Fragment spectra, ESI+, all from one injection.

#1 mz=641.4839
641.482 100 C33H69O11+ (precursor)
133.083 56
177.110 34 C8H17O4+
89.055 22
459.280 17 C20H43O11+
221.137 16 C10H21O5+
315.290 12 C19H39O3+
271.263 10 C17H35O2+
85.096 9
265.164 7 C12H25O6+
99.112 7
183.210 6 C13H27+
113.128 6
309.191 5 C14H29O7+
134.086 5
117.087 5
353.218 4 C16H33O8+
460.282 4
227.236 4 C15H31O+
178.114 4
283.175 4 C12H27O7+
371.228 3 C16H35O9+
127.144 3
161.115 3 C8H17O3+
111.112 3
553.435 3
415.256 3 C18H39O10+
87.039 2
-> Composition C33H69O11+; not identified further. Confidence 0.98. RT 4.8 min.

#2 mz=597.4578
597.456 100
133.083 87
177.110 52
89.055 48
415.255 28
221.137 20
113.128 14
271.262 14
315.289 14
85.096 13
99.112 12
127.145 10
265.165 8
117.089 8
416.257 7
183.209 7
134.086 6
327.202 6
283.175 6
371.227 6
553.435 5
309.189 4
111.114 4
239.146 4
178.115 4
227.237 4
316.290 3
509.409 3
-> Ion C31H65O10+, likely [M+H]+ of C31H64O10; structure open. RT 4.8 min.

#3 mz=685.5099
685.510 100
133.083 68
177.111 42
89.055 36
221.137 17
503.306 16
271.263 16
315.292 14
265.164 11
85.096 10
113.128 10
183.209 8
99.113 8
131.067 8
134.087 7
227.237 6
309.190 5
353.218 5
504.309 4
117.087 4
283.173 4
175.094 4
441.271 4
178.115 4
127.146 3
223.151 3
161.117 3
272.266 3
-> Best ion formula, uncertain: C35H73O12+. This scan alone may not settle the call. RT 4.9 min.

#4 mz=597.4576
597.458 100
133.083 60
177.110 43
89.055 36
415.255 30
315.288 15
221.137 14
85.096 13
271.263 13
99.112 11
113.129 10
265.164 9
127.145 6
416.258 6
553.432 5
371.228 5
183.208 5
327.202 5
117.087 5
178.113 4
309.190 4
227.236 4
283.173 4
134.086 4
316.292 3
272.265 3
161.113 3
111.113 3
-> Ion C31H65O10+, likely [M+H]+ of C31H64O10; structure open. RT 4.9 min.

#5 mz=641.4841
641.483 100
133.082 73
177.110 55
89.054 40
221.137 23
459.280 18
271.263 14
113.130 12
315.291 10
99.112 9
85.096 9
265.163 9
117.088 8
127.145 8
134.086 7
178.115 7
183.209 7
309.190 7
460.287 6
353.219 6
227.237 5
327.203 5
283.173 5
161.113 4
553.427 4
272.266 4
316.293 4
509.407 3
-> Best ion formula, uncertain: C33H69O11+. This scan alone may not settle the call. RT 4.9 min.

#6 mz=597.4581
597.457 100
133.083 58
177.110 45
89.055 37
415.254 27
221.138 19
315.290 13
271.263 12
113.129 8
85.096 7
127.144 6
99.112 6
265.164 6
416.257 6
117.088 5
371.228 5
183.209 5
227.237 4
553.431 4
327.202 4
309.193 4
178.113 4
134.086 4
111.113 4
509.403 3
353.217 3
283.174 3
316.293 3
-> Ion C31H65O10+, likely [M+H]+ of C31H64O10; structure open. RT 4.9 min.

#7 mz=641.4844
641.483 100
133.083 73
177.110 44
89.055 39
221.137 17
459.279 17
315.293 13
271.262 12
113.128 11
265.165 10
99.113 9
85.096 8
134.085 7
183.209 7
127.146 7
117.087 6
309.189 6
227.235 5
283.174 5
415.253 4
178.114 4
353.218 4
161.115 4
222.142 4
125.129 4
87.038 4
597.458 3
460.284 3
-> Best ion formula, uncertain: C33H69O11+. This scan alone may not settle the call. RT 4.9 min.

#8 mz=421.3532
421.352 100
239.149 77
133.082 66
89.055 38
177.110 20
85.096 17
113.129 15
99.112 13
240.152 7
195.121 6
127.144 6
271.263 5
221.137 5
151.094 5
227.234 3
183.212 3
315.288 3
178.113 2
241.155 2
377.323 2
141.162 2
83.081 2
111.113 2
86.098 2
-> Composition C23H49O6+; not identified further. This scan alone may not settle the call. RT 4.9 min.

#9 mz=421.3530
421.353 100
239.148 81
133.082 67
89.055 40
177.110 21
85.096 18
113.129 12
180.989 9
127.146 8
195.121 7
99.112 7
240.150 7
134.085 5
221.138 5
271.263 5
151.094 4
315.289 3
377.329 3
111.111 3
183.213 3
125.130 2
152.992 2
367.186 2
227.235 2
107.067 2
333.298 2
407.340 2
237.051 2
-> Composition C23H49O6+; not identified further. This scan alone may not settle the call. RT 4.9 min.

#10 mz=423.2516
180.988 100 C4H6O6P+
237.052 37 C8H14O6P+
423.251 23 C20H40O7P+ (precursor)
367.188 21 C16H32O7P+
293.115 21 C12H22O6P+
198.999 19 C4H8O7P+
311.125 19 C12H24O7P+
162.978 10 C4H4O5P+
349.178 10 C16H30O6P+
152.992 8
239.148 7
421.352 6
255.062 6 C8H16O7P+
133.083 5
181.991 4
134.981 4
89.055 4
368.191 3
238.054 3
312.131 2
294.120 2
-> [M+H]+ of C20H39O7P, probably dibutyl 2-dibutoxyphosphorylbutanedioate, CCCCOC(=O)CC(C(=O)OCCCC)P(=O)(OCCCC)OCCCC. Confidence 0.76. RT 4.9 min.
Chance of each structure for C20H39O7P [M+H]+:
- dibutyl 2-dibutoxyphosphorylbutanedioate, CCCCOC(=O)CC(C(=O)OCCCC)P(=O)(OCCCC)OCCCC: 0.76
- not listed: 0.24

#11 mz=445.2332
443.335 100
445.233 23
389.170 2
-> Composition C20H39NaO7P+; not identified further. This ion alone may not settle the call. Some main peaks are unassigned, so the spectrum may be mixed. RT 4.9 min.

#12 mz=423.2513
180.988 100 C4H6O6P+
237.051 40 C8H14O6P+
423.250 28 C20H40O7P+ (precursor)
367.188 26 C16H32O7P+
311.126 23 C12H24O7P+
293.115 21 C12H22O6P+
198.998 20 C4H8O7P+
239.148 18
421.352 15
133.082 12
349.178 12 C16H30O6P+
162.977 10
89.055 8
152.993 6 C3H6O5P+
255.062 6 C8H16O7P+
177.108 5
181.992 4
368.191 3
134.981 3
312.129 3
238.055 3
85.095 3
240.151 2
294.117 2
-> [M+H]+ of C20H39O7P, probably dibutyl 2-dibutoxyphosphorylbutanedioate, CCCCOC(=O)CC(C(=O)OCCCC)P(=O)(OCCCC)OCCCC. Confidence 0.76. RT 5.0 min.
Chance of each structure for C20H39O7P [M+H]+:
- dibutyl 2-dibutoxyphosphorylbutanedioate, CCCCOC(=O)CC(C(=O)OCCCC)P(=O)(OCCCC)OCCCC: 0.76
- not listed: 0.24

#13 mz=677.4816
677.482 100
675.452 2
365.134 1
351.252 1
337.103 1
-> Composition C34H70NaO11+; not identified further. This ion alone may not settle the call. RT 5.0 min.

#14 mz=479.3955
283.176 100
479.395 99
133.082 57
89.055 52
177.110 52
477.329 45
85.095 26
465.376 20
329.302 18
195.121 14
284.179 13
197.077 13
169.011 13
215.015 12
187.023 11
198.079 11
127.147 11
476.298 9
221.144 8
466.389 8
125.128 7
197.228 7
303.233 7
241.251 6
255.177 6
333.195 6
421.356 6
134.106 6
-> Best ion formula, uncertain: C26H55O7+. RT 5.0 min.

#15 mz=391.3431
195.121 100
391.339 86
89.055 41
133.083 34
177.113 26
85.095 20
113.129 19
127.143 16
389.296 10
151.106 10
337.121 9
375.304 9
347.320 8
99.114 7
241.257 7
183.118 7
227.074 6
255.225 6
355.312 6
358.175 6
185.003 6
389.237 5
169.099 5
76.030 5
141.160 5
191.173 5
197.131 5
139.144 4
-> Best ion formula, uncertain: C22H47O5+. This scan alone may not settle the call. RT 5.1 min.

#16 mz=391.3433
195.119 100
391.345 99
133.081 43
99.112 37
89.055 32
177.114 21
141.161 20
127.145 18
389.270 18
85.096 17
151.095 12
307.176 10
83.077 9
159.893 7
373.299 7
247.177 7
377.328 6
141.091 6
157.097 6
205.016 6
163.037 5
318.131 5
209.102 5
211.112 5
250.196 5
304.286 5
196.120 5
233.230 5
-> Best ion formula, uncertain: C22H47O5+. This scan alone may not settle the call. Some main peaks are unassigned, so the spectrum may be mixed. RT 5.1 min.

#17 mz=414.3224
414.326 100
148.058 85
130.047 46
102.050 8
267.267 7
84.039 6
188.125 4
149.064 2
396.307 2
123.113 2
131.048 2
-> Best ion formula, uncertain: C23H44NO5+. This scan alone may not settle the call. RT 5.1 min.

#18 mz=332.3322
332.331 100 C23H42N+ (precursor)
240.266 15 C16H34N+
241.277 3
91.047 2
131.073 1
149.056 1
187.147 1
254.252 1
276.876 1
241.089 1
89.054 1
247.095 1
312.303 1
317.215 1
93.070 1 C7H9+
239.142 1
271.155 1
277.182 1
98.067 1
240.219 1
297.190 1
109.096 1
237.183 1
151.100 1
306.907 1
111.115 1 C8H15+
239.201 1
242.046 1
-> [M]+ of C23H42N; a weak lead is Benzyl-dimethyl-tetradecylammonium, CCCCCCCCCCCCCC[N+](C)(C)Cc1ccccc1 or something close to it. Confidence 0.58. RT 5.1 min.
Chance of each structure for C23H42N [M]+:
- Benzyl-dimethyl-tetradecylammonium, CCCCCCCCCCCCCC[N+](C)(C)Cc1ccccc1: 0.58
- benzyl-dodecyl-diethylazanium, CCCCCCCCCCCC[N+](CC)(CC)Cc1ccccc1: 0.04
- not listed: 0.38

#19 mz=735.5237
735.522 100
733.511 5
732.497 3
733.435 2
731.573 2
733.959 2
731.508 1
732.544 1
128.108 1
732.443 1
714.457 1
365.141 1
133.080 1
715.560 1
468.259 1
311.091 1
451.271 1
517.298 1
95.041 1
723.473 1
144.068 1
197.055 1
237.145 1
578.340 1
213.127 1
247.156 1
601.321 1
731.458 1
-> Best ion formula, uncertain: C37H76NaO12+. This ion alone may not settle the call. RT 5.1 min.

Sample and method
Organism: Homo sapiens
MS platform: maXis
Study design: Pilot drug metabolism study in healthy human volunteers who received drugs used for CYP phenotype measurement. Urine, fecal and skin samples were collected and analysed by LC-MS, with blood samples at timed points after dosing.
Material: skin
Clinical group: healthy
Project: DrugMetabolism
MassIVE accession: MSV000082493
